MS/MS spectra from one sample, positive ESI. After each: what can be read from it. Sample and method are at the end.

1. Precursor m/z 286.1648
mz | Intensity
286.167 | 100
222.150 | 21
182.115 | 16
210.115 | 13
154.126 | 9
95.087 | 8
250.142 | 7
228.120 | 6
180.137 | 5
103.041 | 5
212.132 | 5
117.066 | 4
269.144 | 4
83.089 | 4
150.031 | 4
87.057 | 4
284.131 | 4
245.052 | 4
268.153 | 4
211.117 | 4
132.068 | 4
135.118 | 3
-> Precursor loses H2O to 268.153, 2 H2O to 250.142. Elutes at 2.3 min.

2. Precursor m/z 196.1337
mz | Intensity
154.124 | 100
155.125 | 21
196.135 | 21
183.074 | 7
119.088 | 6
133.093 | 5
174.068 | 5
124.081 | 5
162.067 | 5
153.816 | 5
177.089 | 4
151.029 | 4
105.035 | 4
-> Tentative composition C11H18NO2+. Much of the strong signal is not assigned to this ion. Elutes at 3.0 min.

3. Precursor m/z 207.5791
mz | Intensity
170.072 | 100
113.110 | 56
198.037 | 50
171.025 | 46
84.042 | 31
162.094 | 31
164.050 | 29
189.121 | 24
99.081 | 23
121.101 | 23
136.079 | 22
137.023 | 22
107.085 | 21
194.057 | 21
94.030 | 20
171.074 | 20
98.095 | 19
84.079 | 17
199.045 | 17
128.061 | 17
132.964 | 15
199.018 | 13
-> No confident match or formula. Elutes at 2.6 min.

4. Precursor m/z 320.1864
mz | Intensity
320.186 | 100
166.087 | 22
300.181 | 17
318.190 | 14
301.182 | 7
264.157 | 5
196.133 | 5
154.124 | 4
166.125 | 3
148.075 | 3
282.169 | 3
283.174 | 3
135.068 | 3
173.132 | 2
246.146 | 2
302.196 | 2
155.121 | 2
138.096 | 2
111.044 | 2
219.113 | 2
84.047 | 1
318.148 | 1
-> Tentative composition C18H26NO4+. This spectrum alone may not be enough to confirm it. Elutes at 2.4 min.

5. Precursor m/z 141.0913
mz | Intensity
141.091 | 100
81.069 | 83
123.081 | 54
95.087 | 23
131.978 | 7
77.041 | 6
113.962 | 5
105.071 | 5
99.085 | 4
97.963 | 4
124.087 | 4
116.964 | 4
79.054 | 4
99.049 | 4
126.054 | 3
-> Tentative formulas, best first: C8H13O2+ (score 0.90, explains 41%). Assuming C8H13O2+: assigned ions: 123.081 C8H11O+, 81.069 C6H9+, 79.054 C6H7+. Precursor loses H2O to 123.081, CH2O2 to 95.087, C2H4O2 to 81.069. Elutes at 3.1 min.

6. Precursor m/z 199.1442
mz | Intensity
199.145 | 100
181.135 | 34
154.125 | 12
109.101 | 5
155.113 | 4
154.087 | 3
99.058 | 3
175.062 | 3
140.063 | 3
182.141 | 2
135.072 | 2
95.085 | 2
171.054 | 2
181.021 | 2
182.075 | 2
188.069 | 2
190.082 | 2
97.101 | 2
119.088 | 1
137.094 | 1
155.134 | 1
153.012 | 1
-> Small ions: 154.087 C8H12NO2+, 109.101 C8H13+, 95.085 C7H11+. Elutes at 2.2 min.

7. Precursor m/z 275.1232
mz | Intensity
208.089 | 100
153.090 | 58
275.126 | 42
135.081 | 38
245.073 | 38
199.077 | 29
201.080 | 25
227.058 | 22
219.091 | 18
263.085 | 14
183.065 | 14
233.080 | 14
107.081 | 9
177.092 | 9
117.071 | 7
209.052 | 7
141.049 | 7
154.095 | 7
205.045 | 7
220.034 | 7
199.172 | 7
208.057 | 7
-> Small ions: 135.081 C9H11O+, 117.071 C9H9+, 107.081 C3H11N2O2+. Elutes at 3.2 min.

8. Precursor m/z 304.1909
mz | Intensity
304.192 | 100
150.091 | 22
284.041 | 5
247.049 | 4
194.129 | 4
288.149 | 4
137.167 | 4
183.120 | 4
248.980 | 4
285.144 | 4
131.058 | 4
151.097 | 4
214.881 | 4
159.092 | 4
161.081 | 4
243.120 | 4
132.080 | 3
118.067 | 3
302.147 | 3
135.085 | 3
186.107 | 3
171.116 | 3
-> Tentative composition C18H26NO3+. Elutes at 2.7 min.

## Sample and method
Sample origin: Homo sapiens
Acquired on: maXis
Study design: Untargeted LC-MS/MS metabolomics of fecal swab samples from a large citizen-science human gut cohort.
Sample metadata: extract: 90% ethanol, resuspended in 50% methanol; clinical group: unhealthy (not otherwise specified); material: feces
Study: AmericanGut3K dataset
Repository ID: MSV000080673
